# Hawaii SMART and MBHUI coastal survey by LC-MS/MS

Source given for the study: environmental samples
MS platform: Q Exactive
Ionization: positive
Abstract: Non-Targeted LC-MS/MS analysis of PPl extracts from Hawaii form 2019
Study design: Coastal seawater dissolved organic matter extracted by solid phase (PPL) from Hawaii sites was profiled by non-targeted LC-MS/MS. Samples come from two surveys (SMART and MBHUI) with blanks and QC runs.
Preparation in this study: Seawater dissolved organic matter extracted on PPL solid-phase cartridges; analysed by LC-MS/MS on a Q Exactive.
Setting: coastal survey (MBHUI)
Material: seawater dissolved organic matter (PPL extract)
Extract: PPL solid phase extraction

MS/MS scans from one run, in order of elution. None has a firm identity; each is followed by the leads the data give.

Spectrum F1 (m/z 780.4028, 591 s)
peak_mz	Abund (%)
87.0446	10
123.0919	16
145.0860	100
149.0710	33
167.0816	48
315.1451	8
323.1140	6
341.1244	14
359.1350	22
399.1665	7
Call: By mass alone: 167.0816 C8H11N2O2+, 149.0710 C8H9N2O+, 145.0860 C7H13O3+, 123.0919 C7H11N2+, 87.0446 C4H7O2+.

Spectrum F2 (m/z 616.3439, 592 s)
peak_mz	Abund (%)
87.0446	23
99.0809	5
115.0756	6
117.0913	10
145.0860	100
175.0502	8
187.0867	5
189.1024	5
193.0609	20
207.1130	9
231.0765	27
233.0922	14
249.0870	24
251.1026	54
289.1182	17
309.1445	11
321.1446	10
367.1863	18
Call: By mass alone: 145.0860 C7H13O3+, 117.0913 C6H13O2+, 115.0756 C6H11O2+, 87.0446 C4H7O2+.

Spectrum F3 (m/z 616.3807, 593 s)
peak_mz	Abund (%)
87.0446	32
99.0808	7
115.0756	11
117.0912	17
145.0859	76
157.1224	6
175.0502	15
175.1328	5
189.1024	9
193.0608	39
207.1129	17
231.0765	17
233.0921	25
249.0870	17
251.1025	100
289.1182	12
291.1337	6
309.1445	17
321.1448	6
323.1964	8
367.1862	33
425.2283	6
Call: By mass alone: 157.1224 C9H17O2+, 145.0859 C7H13O3+, 117.0912 C6H13O2+, 115.0756 C6H11O2+, 99.0808 C6H11O+, 87.0446 C4H7O2+.

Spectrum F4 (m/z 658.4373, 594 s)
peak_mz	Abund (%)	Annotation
87.0446	10	C4H7O2+
103.0758	15	C5H11O2+
115.0757	5	C6H11O2+
117.0912	10	C6H13O2+
131.0704	100	C6H11O3+
145.0860	94	C7H13O3+
189.1120	5	C9H17O4+
Call: Ion C31H64NO13+, likely [M+NH4]+ of C31H60O13; structure open. (p = 0.87)

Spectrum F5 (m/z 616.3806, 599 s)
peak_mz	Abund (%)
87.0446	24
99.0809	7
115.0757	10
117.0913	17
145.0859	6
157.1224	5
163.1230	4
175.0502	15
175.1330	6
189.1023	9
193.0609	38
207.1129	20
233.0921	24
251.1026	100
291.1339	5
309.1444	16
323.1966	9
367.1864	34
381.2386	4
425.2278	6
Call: By mass alone: 157.1224 C9H17O2+, 145.0859 C7H13O3+, 117.0913 C6H13O2+, 115.0757 C6H11O2+, 99.0809 C6H11O+, 87.0446 C4H7O2+.

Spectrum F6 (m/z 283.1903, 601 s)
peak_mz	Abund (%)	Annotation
93.0704	34	C7H9+
95.0860	83	C7H11+
107.0859	67	C8H11+
109.1015	100	C8H13+
121.1014	56	C9H13+
123.1170	59	C9H15+
135.0805	66	C9H11O+
135.1169	41	C10H15+
139.0754	33	C8H11O2+
149.0961	45	C10H13O+
153.0910	41	C9H13O2+
163.1481	73	C12H19+
165.1638	37	C12H21+
173.1326	33	C13H17+
187.1481	37	C14H19+
191.1430	38	C13H19O+
195.1015	36	C11H15O3+
205.1588	65	C14H21O+
209.1531	38
233.1536	63	C15H21O2+
251.1643	41	C15H23O3+
283.1906	41	C16H27O4+ (precursor)
Call: Ion C16H27O4+, likely [M+H]+ of C16H26O4; structure open. (p = 0.84)

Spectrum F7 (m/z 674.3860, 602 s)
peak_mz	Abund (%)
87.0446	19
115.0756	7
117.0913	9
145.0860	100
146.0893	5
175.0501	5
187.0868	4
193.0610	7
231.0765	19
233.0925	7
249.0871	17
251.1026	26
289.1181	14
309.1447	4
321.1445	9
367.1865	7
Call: By mass alone: 145.0860 C7H13O3+, 117.0913 C6H13O2+, 115.0756 C6H11O2+, 87.0446 C4H7O2+.

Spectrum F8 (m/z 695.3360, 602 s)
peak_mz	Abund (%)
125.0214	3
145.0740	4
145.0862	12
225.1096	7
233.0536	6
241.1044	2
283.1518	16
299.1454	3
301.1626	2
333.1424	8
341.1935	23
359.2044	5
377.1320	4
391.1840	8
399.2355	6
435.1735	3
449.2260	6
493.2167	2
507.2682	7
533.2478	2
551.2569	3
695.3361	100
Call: By mass alone: 145.0862 C7H13O3+.

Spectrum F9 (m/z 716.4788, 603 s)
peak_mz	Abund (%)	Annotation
87.0446	11	C4H7O2+
103.0757	14	C5H11O2+
115.0756	5	C6H11O2+
117.0912	11	C6H13O2+
131.0704	100	C6H11O3+
145.0860	97	C7H13O3+
175.1330	5	C9H19O3+
Call: Ion C34H70NO14+, likely [M+NH4]+ of C34H66O14; structure open. (p = 0.88)

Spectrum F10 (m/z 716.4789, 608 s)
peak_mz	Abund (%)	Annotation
87.0446	12	C4H7O2+
103.0758	13	C5H11O2+
115.0757	5	C6H11O2+
117.0913	9	C6H13O2+
131.0704	86	C6H11O3+
145.0860	100	C7H13O3+
Call: Ion C34H70NO14+, likely [M+NH4]+ of C34H66O14; structure open. (p = 0.88)

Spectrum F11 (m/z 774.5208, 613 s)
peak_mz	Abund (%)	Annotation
87.0447	12	C4H7O2+
103.0758	12	C5H11O2+
115.0757	5	C6H11O2+
117.0913	10	C6H13O2+
131.0704	93	C6H11O3+
145.0860	100	C7H13O3+
175.1330	5	C9H19O3+
Call: Ion C37H76NO15+, likely [M+NH4]+ of C37H72O15; structure open. (p = 0.77)

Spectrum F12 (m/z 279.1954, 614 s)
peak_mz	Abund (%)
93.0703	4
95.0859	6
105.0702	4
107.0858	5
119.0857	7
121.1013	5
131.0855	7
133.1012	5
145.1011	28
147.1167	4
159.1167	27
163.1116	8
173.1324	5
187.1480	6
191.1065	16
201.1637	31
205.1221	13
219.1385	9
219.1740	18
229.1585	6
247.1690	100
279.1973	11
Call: The ion is C17H27O3+.

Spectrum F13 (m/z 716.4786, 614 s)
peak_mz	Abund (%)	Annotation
87.0446	10	C4H7O2+
117.0912	6	C6H13O2+
131.0704	22	C6H11O3+
145.0859	100	C7H13O3+
Call: Ion C34H70NO14+, likely [M+NH4]+ of C34H66O14; structure open. (p = 0.88)

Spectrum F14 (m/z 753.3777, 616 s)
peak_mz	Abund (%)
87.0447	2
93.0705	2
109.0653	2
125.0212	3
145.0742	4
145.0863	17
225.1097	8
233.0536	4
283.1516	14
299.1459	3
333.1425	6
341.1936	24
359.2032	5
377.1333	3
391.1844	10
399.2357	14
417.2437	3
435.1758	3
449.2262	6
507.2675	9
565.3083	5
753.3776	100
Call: By mass alone: 145.0863 C7H13O3+, 109.0653 C7H9O+, 93.0705 C7H9+, 87.0447 C4H7O2+.

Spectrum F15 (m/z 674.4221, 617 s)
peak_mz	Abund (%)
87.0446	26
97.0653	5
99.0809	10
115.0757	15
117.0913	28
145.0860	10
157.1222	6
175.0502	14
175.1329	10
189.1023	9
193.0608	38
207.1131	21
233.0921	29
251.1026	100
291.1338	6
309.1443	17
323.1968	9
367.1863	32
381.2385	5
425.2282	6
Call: By mass alone: 145.0860 C7H13O3+, 117.0913 C6H13O2+, 115.0757 C6H11O2+, 99.0809 C6H11O+, 97.0653 C6H9O+, 87.0446 C4H7O2+.

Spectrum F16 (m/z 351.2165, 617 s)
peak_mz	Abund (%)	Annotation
81.0705	33	C6H9+
93.0704	21	C7H9+
95.0860	39	C7H11+
105.0702	20	C8H9+
107.0859	32	C8H11+
109.1015	30	C8H13+
117.0549	100	C5H9O3+
119.0857	30	C9H11+
121.1014	31	C9H13+
123.1171	45	C9H15+
133.1013	27	C10H13+
135.1169	20	C10H15+
141.1274	54	C9H17O+
145.1011	19	C11H13+
147.1169	21	C11H15+
199.1483	19	C15H19+
241.1587	23	C17H21O+
259.1696	32	C17H23O2+
273.1854	28	C18H25O2+
301.1800	22	C19H25O3+
301.2165	22
319.1902	28
Call: Ion C20H31O5+, likely [M+H]+ of C20H30O5; structure open. (p = 0.70)

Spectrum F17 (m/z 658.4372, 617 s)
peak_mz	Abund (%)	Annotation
87.0446	10	C4H7O2+
131.0704	17	C6H11O3+
145.0860	100	C7H13O3+
Call: Ion C31H64NO13+, likely [M+NH4]+ of C31H60O13; structure open. Likely class: Carboxylic acids and derivatives. (p = 0.85)

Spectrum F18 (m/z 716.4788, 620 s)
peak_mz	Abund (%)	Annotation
87.0446	11	C4H7O2+
131.0703	14	C6H11O3+
145.0859	100	C7H13O3+
Call: Ion C34H70NO14+, likely [M+NH4]+ of C34H66O14; structure open. (p = 0.87)

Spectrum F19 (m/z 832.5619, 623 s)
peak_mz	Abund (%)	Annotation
87.0446	14	C4H7O2+
103.0757	12	C5H11O2+
115.0756	7	C6H11O2+
117.0913	14	C6H13O2+
131.0704	86	C6H11O3+
145.0860	100	C7H13O3+
175.1330	5	C9H19O3+
Call: Best ion formula, uncertain: C40H82NO16+. (p = 0.55)

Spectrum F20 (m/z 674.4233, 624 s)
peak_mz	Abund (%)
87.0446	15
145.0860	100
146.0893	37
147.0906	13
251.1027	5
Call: By mass alone: 145.0860 C7H13O3+, 87.0446 C4H7O2+.

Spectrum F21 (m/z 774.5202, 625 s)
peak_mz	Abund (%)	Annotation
87.0446	11	C4H7O2+
117.0913	6	C6H13O2+
131.0704	20	C6H11O3+
145.0860	100	C7H13O3+
Call: Ion C37H76NO15+, likely [M+NH4]+ of C37H72O15; structure open. (p = 0.77)

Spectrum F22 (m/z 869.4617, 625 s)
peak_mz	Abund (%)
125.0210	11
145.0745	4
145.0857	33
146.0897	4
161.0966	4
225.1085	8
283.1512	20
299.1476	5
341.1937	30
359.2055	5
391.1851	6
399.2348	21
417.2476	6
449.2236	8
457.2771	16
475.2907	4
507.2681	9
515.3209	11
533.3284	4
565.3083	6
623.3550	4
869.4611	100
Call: Unknown.
